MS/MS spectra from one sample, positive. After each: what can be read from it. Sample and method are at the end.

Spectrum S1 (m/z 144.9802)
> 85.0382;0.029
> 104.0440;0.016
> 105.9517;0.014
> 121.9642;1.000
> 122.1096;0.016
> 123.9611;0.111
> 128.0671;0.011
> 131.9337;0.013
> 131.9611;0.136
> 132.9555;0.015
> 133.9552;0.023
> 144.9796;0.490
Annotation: Likely inorganic or metal-containing ion. Estimated probability 0.80. Retention 11.5 min.

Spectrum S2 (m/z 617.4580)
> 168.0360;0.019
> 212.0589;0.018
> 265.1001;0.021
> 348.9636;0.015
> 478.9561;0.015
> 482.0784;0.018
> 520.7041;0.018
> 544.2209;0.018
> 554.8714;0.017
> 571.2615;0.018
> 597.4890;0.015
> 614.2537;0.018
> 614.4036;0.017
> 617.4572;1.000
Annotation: Best ion formula, uncertain: C32H66NaO9+. Another ion of the same compound would help confirm this. Retention 10.6 min.

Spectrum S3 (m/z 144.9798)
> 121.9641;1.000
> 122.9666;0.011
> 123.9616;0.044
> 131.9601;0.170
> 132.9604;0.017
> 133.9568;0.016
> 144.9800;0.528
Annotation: Likely inorganic or metal-containing ion. A better scan would help confirm this. Estimated probability 0.65. Retention 12.7 min.

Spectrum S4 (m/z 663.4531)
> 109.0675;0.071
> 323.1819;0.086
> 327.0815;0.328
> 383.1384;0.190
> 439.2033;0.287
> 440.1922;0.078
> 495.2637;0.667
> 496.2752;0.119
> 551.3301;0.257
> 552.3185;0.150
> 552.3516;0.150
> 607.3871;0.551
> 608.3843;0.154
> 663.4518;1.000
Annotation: Likely formula C42H63O4P ([M+H]+, ion C42H64O4P+). Estimated probability 0.81. Retention 11.5 min.
Annotated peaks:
  383.1384 = C22H24O4P+
  439.2033 = C26H32O4P+
  495.2637 = C30H40O4P+
  551.3301 = C34H48O4P+
  607.3871 = C38H56O4P+
  663.4518 = precursor
Candidates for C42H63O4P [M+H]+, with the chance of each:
  Tris(2,4-di-tert-butylphenyl)phosphate, CC(C)(C)c1ccc(OP(=O)(Oc2ccc(C(C)(C)C)cc2C(C)(C)C)Oc2ccc(C(C)(C)C)cc2C(C)(C)C)c(C(C)(C)C)c1: 34%
  tris(2,5-ditert-butylphenyl) phosphate, CC(C)(C)c1ccc(C(C)(C)C)c(OP(=O)(Oc2cc(C(C)(C)C)ccc2C(C)(C)C)Oc2cc(C(C)(C)C)ccc2C(C)(C)C)c1: 3%
  something else: 63%

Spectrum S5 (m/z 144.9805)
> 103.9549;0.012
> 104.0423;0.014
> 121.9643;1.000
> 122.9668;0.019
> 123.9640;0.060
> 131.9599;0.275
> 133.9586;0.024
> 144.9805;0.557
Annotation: Likely inorganic or metal-containing ion. Estimated probability 0.80. Retention 13.7 min.

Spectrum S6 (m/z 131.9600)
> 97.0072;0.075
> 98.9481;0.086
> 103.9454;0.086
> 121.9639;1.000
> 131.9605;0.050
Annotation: Likely inorganic or metal-containing ion. A better scan would help confirm this. Estimated probability 0.77. Retention 13.7 min.

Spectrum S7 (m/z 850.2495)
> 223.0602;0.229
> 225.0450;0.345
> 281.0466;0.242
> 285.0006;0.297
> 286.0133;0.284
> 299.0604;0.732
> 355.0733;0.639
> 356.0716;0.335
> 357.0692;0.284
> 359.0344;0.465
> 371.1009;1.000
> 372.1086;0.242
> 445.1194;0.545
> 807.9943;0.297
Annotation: Likely siloxane background ion. A better scan would help confirm this. Estimated probability 0.93. Retention 13.4 min.

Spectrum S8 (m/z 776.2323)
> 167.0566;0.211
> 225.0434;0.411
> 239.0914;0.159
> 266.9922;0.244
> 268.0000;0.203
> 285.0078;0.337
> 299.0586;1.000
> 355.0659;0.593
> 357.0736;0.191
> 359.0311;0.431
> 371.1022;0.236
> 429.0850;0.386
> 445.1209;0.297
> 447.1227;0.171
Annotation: Likely siloxane background ion. A better scan would help confirm this. Estimated probability 0.93. Retention 12.7 min.

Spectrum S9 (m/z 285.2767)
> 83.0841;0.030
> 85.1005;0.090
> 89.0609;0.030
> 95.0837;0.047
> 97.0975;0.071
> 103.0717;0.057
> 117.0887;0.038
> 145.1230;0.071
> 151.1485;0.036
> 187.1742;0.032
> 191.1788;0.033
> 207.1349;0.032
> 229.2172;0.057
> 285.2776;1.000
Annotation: Best ion formula, uncertain: C18H37O2+. Retention 11.1 min.

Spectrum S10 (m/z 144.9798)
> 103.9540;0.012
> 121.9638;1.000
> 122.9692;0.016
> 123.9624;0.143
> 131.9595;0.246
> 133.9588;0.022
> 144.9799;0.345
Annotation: Likely inorganic or metal-containing ion. A better scan would help confirm this. Estimated probability 0.63. Retention 14.1 min.

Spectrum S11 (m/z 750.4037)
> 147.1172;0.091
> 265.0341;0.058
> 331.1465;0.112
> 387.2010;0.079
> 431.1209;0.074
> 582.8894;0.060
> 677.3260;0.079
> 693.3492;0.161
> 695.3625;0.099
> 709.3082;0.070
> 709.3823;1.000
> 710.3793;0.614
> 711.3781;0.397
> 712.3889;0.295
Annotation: Ranked ion formulas (unconfirmed): C39H60NO13+, score 0.11. Retention 13.8 min.

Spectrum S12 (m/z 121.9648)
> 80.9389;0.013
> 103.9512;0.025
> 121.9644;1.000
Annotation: Likely inorganic or metal-containing ion. A better scan would help confirm this. Estimated probability 0.68. Retention 14.4 min.

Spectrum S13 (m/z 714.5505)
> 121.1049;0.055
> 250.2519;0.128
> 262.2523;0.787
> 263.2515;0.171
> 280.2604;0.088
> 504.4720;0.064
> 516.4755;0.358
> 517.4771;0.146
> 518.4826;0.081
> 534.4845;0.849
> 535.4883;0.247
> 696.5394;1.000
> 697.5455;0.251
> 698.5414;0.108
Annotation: Tentatively the lipid HexCer 34:2;O3 (C40H75NO9, [M+H]+). Estimated probability 0.60. Retention 11.7 min.
Annotated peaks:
  250.2519 = C17H32N+
  262.2523 = C18H32N+
  280.2604 = C18H34NO+
  504.4720 = C33H62NO2+
  516.4755 = C34H62NO2+
  534.4845 = C34H64NO3+
  696.5394 = C40H74NO8+

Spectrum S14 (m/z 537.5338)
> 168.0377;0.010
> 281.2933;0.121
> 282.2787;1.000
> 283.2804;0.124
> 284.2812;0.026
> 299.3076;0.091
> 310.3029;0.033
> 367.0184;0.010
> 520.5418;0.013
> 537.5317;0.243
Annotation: [M+H]+ of C34H68N2O2; a weak lead is N-[2-(hexadecanoylamino)ethyl]hexadecanamide, CCCCCCCCCCCCCCCC(=O)NCCNC(=O)CCCCCCCCCCCCCCC or something close to it. Class: Fatty Acyls. Estimated probability 0.68. Retention 14.2 min.
Annotated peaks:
  281.2933 = C18H37N2+
  282.2787 = C18H36NO+
  537.5317 = precursor
Candidates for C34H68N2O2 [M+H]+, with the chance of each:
  N-[2-(hexadecanoylamino)ethyl]hexadecanamide, CCCCCCCCCCCCCCCC(=O)NCCNC(=O)CCCCCCCCCCCCCCC: 68%
  something else: 32%

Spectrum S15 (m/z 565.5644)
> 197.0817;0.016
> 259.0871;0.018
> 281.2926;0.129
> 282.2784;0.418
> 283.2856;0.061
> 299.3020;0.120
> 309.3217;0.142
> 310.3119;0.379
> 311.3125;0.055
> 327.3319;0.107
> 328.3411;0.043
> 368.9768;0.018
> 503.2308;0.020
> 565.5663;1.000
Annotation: Likely N-[2-(hexadecanoylamino)ethyl]octadecanamide, CCCCCCCCCCCCCCCCCC(=O)NCCNC(=O)CCCCCCCCCCCCCCC or a close isomer (C36H72N2O2, [M+H]+). Estimated probability 0.72. Retention 13.1 min.
Annotated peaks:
  281.2926 = C18H37N2+
  282.2784 = C18H36NO+
  310.3119 = C20H40NO+
  565.5663 = precursor
Candidates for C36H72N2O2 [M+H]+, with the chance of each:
  N-[2-(hexadecanoylamino)ethyl]octadecanamide, CCCCCCCCCCCCCCCCCC(=O)NCCNC(=O)CCCCCCCCCCCCCCC: 72%
  something else: 28%

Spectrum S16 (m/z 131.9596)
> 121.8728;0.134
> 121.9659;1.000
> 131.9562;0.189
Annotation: Likely inorganic or metal-containing ion. A better scan would help confirm this. Estimated probability 0.77. Retention 12.3 min.

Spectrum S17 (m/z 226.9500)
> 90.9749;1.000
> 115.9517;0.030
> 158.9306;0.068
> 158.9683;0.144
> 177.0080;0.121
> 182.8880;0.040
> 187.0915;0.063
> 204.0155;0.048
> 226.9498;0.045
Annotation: Likely salt cluster ion: C3HO4F3Na3+. Estimated probability 0.97. Retention 14.6 min.

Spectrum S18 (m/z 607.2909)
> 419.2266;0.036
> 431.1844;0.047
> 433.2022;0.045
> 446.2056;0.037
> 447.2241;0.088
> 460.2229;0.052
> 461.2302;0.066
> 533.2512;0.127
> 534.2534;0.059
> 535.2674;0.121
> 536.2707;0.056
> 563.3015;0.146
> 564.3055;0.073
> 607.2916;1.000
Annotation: Best ion formula, uncertain: C36H39N4O5+. Estimated probability 0.53. Retention 10.3 min.
Annotated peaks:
  419.2266 = C21H31N4O5+
  446.2056 = C26H28N3O4+
  447.2241 = C27H31N2O4+
  533.2512 = C33H33N4O3+
  535.2674 = C33H35N4O3+
  563.3015 = C35H39N4O3+
  607.2916 = precursor
Candidates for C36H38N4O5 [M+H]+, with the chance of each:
  C=CC1=C(C)C2=NC1=Cc1[nH]c(c(=C(C)O)c1C)=CC1=NC(=CC3=NC(=C2)C(C)=C3CCC(=O)OC)C(CCC(=O)OC)=C1C: 22%
  C=CC1=C(C)C2=NC1=CC1=NC(=CC3=NC(=Cc4[nH]c(c(=C(C)O)c4C)=C2)C(C)=C3CCC(=O)OC)C(CCC(=O)OC)=C1C: 8%
  C=Cc1c(C)c2cc3[nH]c(c(C)c3C=C)c(=O)c3nc(cc4[nH]c(cc1[nH]2)c(C)c4CCC(=O)OC)C(CCC(=O)OC)=C3C: 4%
  something else: 66%

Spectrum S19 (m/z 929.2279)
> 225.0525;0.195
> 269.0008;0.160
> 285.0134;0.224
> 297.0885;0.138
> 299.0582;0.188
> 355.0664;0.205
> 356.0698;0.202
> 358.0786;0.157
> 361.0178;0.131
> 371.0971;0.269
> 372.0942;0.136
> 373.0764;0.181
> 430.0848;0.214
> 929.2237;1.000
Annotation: Likely siloxane background ion. A better scan would help confirm this. Estimated probability 0.93. Retention 14.1 min.

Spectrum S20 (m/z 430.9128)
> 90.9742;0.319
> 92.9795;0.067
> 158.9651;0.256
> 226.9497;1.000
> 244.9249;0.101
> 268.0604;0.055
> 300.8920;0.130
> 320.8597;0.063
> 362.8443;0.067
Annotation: Likely inorganic or metal-containing ion. Estimated probability 0.80. Retention 14.6 min.

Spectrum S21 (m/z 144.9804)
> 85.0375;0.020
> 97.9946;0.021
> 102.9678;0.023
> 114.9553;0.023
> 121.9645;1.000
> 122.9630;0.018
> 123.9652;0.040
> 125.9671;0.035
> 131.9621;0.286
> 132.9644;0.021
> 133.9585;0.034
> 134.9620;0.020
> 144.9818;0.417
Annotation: Likely inorganic or metal-containing ion. Estimated probability 0.80. Retention 10.9 min.

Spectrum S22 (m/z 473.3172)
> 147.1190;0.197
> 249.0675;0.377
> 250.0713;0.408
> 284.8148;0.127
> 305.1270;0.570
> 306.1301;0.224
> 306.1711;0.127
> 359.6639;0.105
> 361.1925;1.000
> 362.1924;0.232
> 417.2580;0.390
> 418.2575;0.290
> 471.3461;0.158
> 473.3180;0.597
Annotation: Best ion formula, uncertain: C29H46O3P+. A better scan would help confirm this. Retention 11.6 min.

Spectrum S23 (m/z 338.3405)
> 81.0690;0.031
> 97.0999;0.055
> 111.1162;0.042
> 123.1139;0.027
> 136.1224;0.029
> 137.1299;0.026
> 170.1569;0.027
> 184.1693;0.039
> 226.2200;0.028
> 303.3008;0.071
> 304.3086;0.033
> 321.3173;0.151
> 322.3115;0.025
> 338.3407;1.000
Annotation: Ion formula C22H44NO+; adduct and structure open. A better scan would help confirm this. Retention 11.4 min.

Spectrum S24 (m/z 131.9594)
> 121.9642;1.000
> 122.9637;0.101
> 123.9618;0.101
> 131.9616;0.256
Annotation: Likely inorganic or metal-containing ion. A better scan would help confirm this. Estimated probability 0.72. Retention 13.2 min.

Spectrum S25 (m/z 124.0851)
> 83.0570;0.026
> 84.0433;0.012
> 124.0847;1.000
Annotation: Likely formula C4H11N3 ([M+Na]+, ion C4H11N3Na+). A better scan would help confirm this. Estimated probability 0.81. Retention 13.0 min.
Annotated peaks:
  83.0570 = C2H8N2Na+
  124.0847 = precursor

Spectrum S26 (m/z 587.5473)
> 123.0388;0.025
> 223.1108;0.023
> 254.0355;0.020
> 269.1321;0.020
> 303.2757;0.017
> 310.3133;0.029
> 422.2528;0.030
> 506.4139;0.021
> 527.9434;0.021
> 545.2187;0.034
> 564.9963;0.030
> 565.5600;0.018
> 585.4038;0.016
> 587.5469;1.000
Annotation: Ion formula C36H72N2NaO2+; adduct and structure open. Another ion of the same compound would help confirm this. Retention 13.1 min.

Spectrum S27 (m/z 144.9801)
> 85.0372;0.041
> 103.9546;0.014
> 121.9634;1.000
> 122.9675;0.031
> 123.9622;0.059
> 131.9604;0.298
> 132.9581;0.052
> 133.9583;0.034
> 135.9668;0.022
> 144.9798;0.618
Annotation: Likely inorganic or metal-containing ion. Estimated probability 0.80. Retention 10.5 min.

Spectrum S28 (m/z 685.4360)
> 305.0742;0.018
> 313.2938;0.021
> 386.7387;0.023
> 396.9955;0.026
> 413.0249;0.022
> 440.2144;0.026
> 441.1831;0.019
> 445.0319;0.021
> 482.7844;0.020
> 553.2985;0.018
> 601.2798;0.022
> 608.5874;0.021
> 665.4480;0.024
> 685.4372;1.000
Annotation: Ion formula C42H63NaO4P+; adduct and structure open. Another ion of the same compound would help confirm this. Retention 11.6 min.

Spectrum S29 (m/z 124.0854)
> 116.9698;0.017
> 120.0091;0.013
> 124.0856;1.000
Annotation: Best ion formula, uncertain: C4H11N3Na+. A better scan would help confirm this. Retention 14.0 min.

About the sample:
Organism: Citrus sinensis
Acquired on: maXis 4G
Preparation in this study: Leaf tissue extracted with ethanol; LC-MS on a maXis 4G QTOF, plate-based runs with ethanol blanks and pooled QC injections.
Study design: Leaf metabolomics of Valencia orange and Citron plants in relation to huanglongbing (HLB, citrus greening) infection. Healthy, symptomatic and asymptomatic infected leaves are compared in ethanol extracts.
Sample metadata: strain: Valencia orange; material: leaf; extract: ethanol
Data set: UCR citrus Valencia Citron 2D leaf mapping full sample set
